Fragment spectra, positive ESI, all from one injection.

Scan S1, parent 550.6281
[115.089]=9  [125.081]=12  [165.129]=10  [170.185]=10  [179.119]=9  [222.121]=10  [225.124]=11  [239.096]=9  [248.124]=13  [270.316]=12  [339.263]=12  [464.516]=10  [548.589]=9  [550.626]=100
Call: Best ion formula, uncertain: C38H80N+. It comes off at 10.1 min.

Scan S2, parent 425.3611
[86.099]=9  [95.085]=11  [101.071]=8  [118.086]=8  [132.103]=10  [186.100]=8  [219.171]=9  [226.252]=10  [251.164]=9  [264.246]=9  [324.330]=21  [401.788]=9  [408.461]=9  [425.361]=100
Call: Low-mass fragments fit 132.103 C6H14NO2+, 118.086 C5H12NO2+, 101.071 C4H9N2O+, 95.085 C7H11+. It comes off at 10.3 min.

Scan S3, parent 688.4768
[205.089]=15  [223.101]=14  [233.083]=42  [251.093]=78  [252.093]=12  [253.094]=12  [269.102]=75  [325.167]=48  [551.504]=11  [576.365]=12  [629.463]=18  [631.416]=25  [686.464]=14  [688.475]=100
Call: No confident match or formula. It comes off at 10.4 min.

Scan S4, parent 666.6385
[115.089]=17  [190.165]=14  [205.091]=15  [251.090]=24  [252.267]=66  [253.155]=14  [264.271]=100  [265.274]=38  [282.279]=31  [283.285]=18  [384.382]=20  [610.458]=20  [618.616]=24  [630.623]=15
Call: The ion is C42H84NO4+. It comes off at 10.5 min.

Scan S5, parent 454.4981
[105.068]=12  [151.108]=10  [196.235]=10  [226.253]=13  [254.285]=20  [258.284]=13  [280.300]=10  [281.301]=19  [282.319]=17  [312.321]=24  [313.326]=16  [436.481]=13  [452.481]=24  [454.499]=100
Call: Best ion formula, uncertain: C30H64NO+. It comes off at 10.6 min.

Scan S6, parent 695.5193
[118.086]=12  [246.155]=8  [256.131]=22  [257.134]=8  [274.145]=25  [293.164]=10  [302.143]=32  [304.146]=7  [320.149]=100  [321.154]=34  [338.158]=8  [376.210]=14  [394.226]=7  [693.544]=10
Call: Low-mass fragments fit 118.086 C5H12NO2+. It comes off at 10.6 min.

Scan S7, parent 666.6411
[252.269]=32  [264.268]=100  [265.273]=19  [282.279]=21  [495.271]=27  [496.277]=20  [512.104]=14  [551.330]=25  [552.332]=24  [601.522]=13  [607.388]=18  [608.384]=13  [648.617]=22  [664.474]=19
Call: Probably Cer 42:1;O3, C42H83NO4, as [M+H]+. Some main peaks are unassigned, so the spectrum may be mixed. It comes off at 10.8 min.

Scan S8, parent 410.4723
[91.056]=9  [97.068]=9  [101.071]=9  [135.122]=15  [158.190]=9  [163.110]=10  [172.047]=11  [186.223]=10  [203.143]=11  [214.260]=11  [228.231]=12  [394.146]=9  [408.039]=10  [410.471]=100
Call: Best ion formula, uncertain: C28H60N+. It comes off at 11.1 min.

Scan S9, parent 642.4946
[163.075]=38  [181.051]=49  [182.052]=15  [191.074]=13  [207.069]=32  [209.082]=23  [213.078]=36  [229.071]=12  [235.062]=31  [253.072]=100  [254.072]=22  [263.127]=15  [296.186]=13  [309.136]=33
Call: Best ion formula, uncertain: C36H68NO8+. It comes off at 11.4 min.
Peak formulas, by exact mass: 296.186 = C16H26NO4+; 263.127 = C15H19O4+; 253.072 = C12H13O6+; 229.071 = C10H13O6+; 213.078 = C13H11NO2+•; 209.082 = C11H13O4+; 207.069 = C14H9NO+•; 191.074 = C14H9N+•; 163.075 = C10H11O2+

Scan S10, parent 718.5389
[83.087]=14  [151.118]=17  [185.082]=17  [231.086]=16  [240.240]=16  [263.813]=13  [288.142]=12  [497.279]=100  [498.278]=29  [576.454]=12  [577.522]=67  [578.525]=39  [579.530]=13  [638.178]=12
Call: The ion is C39H77NO8P+. Some main peaks are unassigned, so the spectrum may be mixed. It comes off at 11.6 min.

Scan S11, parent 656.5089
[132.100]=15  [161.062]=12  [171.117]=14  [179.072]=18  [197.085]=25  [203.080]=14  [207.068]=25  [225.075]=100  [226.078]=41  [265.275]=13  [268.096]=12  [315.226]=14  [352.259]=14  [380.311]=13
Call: Best ion formula, uncertain: C37H70NO8+. A better scan would help confirm this. It comes off at 11.6 min.

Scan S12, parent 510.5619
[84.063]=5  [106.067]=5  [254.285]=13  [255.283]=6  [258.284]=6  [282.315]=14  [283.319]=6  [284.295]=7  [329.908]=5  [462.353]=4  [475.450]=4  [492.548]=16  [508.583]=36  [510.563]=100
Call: Best ion formula, uncertain: C34H72NO+. A better scan would help confirm this. It comes off at 11.9 min.

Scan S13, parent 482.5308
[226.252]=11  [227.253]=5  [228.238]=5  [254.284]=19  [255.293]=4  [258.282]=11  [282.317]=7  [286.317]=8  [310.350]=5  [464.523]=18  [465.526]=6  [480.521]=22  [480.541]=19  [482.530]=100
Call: The ion is C32H68NO+. A better scan would help confirm this. It comes off at 12.0 min.

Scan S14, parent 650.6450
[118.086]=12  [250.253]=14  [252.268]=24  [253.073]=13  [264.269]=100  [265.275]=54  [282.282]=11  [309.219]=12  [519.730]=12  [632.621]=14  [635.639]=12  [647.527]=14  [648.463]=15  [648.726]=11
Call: Ion C42H84NO3+, likely [M+H]+ of C42H83NO3; structure open. It comes off at 12.3 min.
Peak formulas, by exact mass: 264.269 = C18H34N+; 252.268 = C17H34N+; 250.253 = C17H32N+; 118.086 = C5H12NO2+

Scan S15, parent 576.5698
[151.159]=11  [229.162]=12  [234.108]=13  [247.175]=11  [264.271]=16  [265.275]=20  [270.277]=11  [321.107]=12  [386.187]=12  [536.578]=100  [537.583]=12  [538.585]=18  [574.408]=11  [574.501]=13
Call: Best ion formula, uncertain: C38H74NO2+. It comes off at 12.8 min.

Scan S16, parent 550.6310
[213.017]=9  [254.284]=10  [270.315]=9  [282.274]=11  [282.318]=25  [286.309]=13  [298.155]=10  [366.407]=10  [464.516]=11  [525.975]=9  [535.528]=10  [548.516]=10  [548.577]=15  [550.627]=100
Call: Best ion formula, uncertain: C38H80N+. A better scan would help confirm this. It comes off at 12.8 min.

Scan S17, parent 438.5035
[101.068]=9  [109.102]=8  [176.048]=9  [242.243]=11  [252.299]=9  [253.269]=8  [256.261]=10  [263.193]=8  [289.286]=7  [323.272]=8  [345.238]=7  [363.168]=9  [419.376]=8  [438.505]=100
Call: Best ion formula, uncertain: C30H64N+. A better scan would help confirm this. It comes off at 13.0 min.

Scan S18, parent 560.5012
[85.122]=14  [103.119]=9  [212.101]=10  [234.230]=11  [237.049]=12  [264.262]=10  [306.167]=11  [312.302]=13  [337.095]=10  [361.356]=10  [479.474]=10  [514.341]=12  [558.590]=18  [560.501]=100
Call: The ion is C34H67NNaO3+. This ion alone may not settle the call. It comes off at 13.0 min.

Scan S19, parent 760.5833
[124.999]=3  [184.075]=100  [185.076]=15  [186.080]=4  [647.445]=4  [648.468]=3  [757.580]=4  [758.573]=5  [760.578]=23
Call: Ion C42H83NO8P+, likely [M+H]+ of C42H82NO8P; structure open. It comes off at 13.1 min.
Peak formulas, by exact mass: 760.578 = C42H83NO8P+ (precursor); 184.075 = C12H10NO+

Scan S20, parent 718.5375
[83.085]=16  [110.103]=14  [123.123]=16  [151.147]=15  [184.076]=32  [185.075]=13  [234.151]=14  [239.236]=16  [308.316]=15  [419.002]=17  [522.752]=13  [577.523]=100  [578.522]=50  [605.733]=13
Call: The ion is C39H77NO8P+. It comes off at 13.3 min.

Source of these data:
Source given for the study: Pseudomonas aeruginosa group
Acquired on: maXis
Material: sputum (uncultured)
Health: cystic fibrosis
Data set: WinCF pH Experiments
Accession: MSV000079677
